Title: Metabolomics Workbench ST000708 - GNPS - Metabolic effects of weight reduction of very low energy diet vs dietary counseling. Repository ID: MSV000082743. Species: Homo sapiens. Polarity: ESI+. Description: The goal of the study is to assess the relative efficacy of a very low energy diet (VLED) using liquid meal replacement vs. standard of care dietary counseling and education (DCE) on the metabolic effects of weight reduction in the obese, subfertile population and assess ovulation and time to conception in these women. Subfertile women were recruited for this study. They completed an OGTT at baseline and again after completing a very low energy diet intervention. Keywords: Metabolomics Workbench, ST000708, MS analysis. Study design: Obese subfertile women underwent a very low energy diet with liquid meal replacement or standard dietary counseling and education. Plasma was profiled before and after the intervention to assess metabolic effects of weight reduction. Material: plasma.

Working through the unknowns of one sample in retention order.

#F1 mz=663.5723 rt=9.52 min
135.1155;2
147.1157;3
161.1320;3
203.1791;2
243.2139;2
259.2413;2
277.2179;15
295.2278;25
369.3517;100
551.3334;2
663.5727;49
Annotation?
C45H75O3+; most likely C45H74O3 as [M+H]+. No structure assigned. Likely class: Steroids and steroid derivatives.
Candidates for C45H74O3 [M+H]+, with the chance of each: CCCCCc1oc(CCCCCCC(=O)OC2CCC3(C)C(=CCC4C3CCC3(C)C(C(C)CCCC(C)C)CCC43)C2)c(C)c1C: 0.14; other: 0.86
Fragment ions: 277.2179 C18H29O2+; 295.2278 C18H31O3+; 369.3517 C27H45+; 663.5727 C45H75O3+ (precursor)

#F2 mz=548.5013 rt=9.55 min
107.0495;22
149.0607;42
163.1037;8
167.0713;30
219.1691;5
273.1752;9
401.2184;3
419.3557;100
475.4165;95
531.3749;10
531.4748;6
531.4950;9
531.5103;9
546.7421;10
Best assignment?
Fragments with one fitting formula: 167.0713 C9H11O3+, 107.0495 C7H7O+.

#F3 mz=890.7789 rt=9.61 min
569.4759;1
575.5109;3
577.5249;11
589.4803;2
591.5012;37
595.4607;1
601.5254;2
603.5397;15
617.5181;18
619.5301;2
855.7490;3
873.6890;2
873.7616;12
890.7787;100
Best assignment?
Ion formula probably C55H104NO7+.
Fragment ions: 589.4803 C37H65O5+; 591.5012 C37H67O5+; 595.4607 C35H63O7+; 617.5181 C39H69O5+; 619.5301 C39H71O5+; 855.7490 C55H99O6+ (H2O + NH3 lost); 890.7787 C55H104NO7+ (precursor)

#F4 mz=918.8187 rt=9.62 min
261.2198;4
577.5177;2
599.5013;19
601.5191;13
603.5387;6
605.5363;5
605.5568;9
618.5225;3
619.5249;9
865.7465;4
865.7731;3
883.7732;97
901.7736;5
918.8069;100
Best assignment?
Ion formula probably C57H108NO7+.
Fragment ions: 261.2198 C18H29O+; 601.5191 C39H69O4+; 603.5387 C39H71O4+; 605.5363 C35H73O7+; 883.7732 C57H103O6+ (H2O + NH3 lost); 918.8069 C57H108NO7+ (precursor)

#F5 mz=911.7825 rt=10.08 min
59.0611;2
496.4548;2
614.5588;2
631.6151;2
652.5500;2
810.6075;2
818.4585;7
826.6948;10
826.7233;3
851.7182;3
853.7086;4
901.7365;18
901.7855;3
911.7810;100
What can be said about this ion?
Ion formula probably C57H103N2O6+. This ion alone may not settle the call.

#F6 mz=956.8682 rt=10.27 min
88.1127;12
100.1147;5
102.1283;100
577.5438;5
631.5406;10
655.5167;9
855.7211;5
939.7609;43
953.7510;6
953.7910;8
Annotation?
Ion formula probably C61H114NO6+. A better scan would help confirm this.

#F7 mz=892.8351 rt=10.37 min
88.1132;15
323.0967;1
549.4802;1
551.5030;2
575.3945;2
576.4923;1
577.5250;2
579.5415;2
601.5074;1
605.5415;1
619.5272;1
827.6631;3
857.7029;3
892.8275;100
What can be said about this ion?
Ion formula probably C56H110NO6+. A better scan would help confirm this.

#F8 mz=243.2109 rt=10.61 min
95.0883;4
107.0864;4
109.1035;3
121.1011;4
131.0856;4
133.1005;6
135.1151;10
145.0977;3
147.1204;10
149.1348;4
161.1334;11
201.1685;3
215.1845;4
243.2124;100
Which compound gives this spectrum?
Ion formula probably C18H27+. A better scan would help confirm this.

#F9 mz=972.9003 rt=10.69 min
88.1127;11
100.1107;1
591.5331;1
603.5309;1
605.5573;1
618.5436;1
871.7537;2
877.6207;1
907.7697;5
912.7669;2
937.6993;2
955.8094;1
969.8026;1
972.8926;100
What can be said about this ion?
Ion formula probably C62H118NO6+. A better scan would help confirm this.

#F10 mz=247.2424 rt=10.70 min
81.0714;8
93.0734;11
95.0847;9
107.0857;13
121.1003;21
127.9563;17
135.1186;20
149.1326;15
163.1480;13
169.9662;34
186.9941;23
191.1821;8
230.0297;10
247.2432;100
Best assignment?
Fragments with one fitting formula: 163.1480 C12H19+, 149.1326 C11H17+, 107.0857 C8H11+, 95.0847 C7H11+.

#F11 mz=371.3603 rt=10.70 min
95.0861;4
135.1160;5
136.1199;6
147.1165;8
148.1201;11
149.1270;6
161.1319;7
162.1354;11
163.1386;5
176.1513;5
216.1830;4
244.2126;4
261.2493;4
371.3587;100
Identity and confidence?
Fragments with one fitting formula: 161.1319 C12H17+, 147.1165 C11H15+, 95.0861 C7H11+.

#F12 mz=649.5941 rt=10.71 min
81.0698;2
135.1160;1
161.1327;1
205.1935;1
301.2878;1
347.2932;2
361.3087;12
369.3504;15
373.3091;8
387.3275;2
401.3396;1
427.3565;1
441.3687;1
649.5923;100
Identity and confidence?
Tentatively the lipid CE 18:2 (C45H76O2, [M+H]+).
Fragment ions: 81.0698 C6H9+; 135.1160 C10H15+; 161.1327 C12H17+; 301.2878 C22H37+; 347.2932 C23H39O2+; 361.3087 C24H41O2+; 369.3504 C27H45+; 373.3091 C25H41O2+; 387.3275 C26H43O2+; 401.3396 C27H45O2+; 427.3565 C29H47O2+; 649.5923 C45H77O2+ (precursor)

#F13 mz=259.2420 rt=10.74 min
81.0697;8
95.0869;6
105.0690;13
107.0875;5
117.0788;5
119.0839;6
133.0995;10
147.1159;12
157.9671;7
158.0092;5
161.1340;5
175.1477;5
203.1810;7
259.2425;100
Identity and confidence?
Ion formula probably C19H31+. A better scan would help confirm this.

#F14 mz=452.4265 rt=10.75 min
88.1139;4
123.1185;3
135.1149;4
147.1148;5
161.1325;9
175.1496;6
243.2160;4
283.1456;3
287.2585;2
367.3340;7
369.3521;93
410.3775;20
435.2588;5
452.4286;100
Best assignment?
Candidate ion formulas, none certain: C32H54N+, score 0.62. If C32H54N+: peaks explained: 410.3775 C29H48N+, 369.3521 C27H45+, 367.3340 C27H43+, 161.1325 C12H17+. Neutral losses: C3H6 to 410.3775.

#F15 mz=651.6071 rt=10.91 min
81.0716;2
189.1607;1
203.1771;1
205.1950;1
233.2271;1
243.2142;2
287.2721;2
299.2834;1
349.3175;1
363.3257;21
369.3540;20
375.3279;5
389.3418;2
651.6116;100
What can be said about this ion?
Tentatively the lipid CE 18:1 (C45H78O2, [M+H]+).
Fragment ions: 205.1950 C15H25+; 233.2271 C17H29+; 287.2721 C21H35+; 363.3257 C24H43O2+; 369.3540 C27H45+; 375.3279 C25H43O2+; 389.3418 C26H45O2+; 651.6116 C45H79O2+ (precursor)
